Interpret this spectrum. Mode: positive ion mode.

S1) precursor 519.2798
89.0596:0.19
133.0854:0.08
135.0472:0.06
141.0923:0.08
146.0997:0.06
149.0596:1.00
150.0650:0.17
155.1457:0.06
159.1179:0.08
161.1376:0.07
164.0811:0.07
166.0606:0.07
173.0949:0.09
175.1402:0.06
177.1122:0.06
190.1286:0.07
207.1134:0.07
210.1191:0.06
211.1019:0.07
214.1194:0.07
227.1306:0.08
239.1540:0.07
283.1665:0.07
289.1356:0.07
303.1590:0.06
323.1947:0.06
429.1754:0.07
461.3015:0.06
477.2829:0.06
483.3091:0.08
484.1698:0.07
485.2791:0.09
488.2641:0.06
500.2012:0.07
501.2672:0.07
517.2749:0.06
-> Tentative composition C25H43O11+. Retention 4.2 min.
Peak assignments: 501.2672 C25H41O10+ | 177.1122 C8H17O4+ | 159.1179 C12H15+ | 149.0596 C9H9O2+ | 133.0854 C6H13O3+ | 89.0596 C4H9O2+

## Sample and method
Listed for the study as a whole: Homo sapiens, environmental samples
Mass spectrometer: maXis
Study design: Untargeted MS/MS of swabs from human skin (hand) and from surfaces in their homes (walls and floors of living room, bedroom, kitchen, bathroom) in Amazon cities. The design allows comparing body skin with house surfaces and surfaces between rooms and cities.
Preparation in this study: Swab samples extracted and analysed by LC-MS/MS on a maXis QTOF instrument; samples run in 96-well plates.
Run details: material: house wall surface
Study: Amazon skin and environmental samples
